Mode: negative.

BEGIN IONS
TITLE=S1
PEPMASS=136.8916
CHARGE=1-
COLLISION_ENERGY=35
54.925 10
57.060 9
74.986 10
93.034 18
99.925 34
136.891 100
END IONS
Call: Likely inorganic or metal-containing ion. (p = 0.65). Observed at 47 s.

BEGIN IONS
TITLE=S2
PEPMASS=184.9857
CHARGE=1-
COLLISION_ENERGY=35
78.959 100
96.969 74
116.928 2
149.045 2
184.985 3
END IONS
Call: [M-H]- of C3H7O7P; a weak lead is 2-phosphoglyceric acid, O=C(O)C(CO)OP(=O)(O)O or something close to it. (p = 0.53). Observed at 47 s.
Peaks:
- 78.959 = O3P-
- 96.969 = H2O4P- (loss of C3H4O3)
- 184.985 = C3H6O7P- precursor
Chance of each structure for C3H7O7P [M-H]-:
- 3-phosphoglyceric acid, O=C(O)C(O)COP(=O)(O)O 30%
- 2-phosphoglyceric acid, O=C(O)C(CO)OP(=O)(O)O 6%
- none of these 64%

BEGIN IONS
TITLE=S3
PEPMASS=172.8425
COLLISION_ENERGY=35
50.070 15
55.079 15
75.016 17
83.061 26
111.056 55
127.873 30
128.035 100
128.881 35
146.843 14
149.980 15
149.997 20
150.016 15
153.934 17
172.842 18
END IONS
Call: No formula scored well. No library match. Observed at 47 s.

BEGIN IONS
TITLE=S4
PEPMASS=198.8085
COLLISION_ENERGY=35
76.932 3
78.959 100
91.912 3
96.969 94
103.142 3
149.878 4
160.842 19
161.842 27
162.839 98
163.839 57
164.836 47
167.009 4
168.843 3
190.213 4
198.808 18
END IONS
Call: Likely inorganic or metal-containing ion. (p = 0.80). Observed at 48 s.

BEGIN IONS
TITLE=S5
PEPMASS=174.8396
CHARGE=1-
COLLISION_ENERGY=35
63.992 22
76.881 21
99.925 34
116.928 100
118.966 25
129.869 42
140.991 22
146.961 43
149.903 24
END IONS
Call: Likely inorganic or metal-containing ion. (p = 0.65) The spectrum may be mixed. Observed at 49 s.

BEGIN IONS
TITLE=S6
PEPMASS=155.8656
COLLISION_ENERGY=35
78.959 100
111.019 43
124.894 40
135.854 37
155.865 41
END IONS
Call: Likely inorganic or metal-containing ion. (p = 0.65). Observed at 49 s.

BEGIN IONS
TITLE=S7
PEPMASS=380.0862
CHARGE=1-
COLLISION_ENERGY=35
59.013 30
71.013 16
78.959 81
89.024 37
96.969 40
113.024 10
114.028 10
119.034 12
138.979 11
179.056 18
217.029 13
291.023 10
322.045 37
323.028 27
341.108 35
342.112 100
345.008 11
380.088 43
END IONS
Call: No formula scored well. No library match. Observed at 51 s.

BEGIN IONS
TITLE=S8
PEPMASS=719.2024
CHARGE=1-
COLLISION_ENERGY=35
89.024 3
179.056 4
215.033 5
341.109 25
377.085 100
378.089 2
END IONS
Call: Tentative formulas, best first: C24H44ClO22- (80% of fragment height). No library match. Observed at 51 s.

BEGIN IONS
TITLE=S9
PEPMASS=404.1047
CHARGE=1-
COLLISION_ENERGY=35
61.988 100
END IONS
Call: Tentative formulas, best first: C12H22NO14- (53% of fragment height). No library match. Observed at 52 s.

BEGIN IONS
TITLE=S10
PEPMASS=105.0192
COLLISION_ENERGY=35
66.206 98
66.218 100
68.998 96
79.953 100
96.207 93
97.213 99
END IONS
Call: The ion is C3H5O4-. May be an in-source fragment. Some main peaks are unassigned, so the spectrum may be mixed. Observed at 52 s.

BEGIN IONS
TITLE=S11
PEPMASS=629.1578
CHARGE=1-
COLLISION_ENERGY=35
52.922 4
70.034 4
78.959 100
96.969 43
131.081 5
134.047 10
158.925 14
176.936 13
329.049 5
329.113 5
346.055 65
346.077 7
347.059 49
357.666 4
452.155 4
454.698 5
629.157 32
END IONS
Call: Ion C19H32N7O13P2-, likely [M-H]- of C19H33N7O13P2; structure open. Class: Purine nucleotides. What was isolated is the M+1 isotope of that ion. (p = 0.90). Observed at 52 s.

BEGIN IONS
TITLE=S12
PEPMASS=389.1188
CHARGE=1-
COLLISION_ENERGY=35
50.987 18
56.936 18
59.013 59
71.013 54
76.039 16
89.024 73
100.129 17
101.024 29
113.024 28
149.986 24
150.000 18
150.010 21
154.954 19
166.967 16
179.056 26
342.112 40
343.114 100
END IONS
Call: Mass differences fit CH2O2 to 343.114. No formula scored well. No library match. Observed at 53 s.

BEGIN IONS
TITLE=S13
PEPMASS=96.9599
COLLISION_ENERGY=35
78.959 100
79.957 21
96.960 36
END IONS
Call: Likely inorganic or metal-containing ion. (p = 0.65) The spectrum may be mixed. Observed at 58 s.

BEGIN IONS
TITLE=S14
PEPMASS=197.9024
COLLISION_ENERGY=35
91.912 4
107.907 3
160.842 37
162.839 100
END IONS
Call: Likely inorganic or metal-containing ion. (p = 0.80) The spectrum may be mixed. Observed at 58 s.

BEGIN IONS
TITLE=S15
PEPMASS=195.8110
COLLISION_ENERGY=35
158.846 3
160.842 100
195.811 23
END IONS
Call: Likely inorganic or metal-containing ion. (p = 0.80). Observed at 58 s.

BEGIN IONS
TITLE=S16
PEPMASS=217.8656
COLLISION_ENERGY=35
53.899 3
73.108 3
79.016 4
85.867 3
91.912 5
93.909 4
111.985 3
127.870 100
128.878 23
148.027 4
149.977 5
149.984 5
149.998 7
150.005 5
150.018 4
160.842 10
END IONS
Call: Likely inorganic or metal-containing ion. (p = 0.80). Observed at 60 s.

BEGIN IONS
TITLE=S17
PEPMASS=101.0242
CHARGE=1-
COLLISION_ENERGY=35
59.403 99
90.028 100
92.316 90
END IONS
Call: Ion formula probably C4H5O3-. May be an in-source fragment. Some main peaks are unassigned, so the spectrum may be mixed. Observed at 64 s.

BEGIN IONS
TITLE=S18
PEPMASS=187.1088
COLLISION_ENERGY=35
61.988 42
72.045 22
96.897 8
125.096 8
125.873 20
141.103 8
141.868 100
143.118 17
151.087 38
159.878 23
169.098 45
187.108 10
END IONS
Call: The ion is C8H15N2O3-. (p = 0.99). Observed at 66 s.
Peaks:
- 72.045 = C3H6NO-
- 141.103 = C7H13N2O- (loss of CH2O2)
- 143.118 = C7H15N2O- (loss of CO2)
- 151.087 = C8H11N2O- (loss of 2 H2O)
- 169.098 = C8H13N2O2- (loss of H2O)
- 187.108 = C8H15N2O3- precursor

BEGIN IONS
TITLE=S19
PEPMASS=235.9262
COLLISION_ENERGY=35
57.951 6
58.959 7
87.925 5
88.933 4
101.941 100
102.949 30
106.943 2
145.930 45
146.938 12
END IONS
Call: Likely inorganic or metal-containing ion. (p = 0.80). Observed at 71 s.

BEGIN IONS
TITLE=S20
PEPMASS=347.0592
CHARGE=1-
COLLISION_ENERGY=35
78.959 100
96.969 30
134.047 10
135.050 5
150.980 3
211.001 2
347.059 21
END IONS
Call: Likely adenosine 5'-monophosphate, Nc1ncnc2c1ncn2C1OC(COP(=O)(O)O)C(O)C1O (C10H14N5O7P, [M-H]-). Class: Purine nucleotides. What was isolated is the M+1 isotope of that ion. (p = 0.80). Observed at 73 s.

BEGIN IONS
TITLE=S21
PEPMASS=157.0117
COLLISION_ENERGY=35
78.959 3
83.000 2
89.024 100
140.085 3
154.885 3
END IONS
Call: Ion formula probably C4H6NaO5-. This ion alone may not settle the call. (p = 0.68). Observed at 76 s.
Peaks:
- 89.024 = C3H5O3- (loss of CHNaO2)

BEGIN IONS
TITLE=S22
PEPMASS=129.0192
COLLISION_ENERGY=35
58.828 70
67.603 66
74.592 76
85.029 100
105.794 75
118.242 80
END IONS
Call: The ion is C5H5O4-. This ion alone may not settle the call. Some main peaks are unassigned, so the spectrum may be mixed. Observed at 84 s.

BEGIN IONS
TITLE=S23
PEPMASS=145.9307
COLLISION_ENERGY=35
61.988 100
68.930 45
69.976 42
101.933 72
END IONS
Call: Likely inorganic or metal-containing ion. (p = 0.65). Observed at 85 s.

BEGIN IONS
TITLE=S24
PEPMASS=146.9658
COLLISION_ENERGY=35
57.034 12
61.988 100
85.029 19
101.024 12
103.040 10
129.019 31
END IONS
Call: No formula scored well. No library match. The spectrum may be mixed. Observed at 87 s.

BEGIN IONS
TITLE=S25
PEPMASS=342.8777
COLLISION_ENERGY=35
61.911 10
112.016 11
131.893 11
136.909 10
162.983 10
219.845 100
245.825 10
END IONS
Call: Likely inorganic or metal-containing ion. (p = 0.65). Observed at 88 s.

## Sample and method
Species: Vibrio cholerae
Instrument: Thermo Fusion Orbitrap
Sample: method: rp neg; strain: N16961 background; material: bacterial cells; sample source: Bacterial origin; factor: mutanat
Title: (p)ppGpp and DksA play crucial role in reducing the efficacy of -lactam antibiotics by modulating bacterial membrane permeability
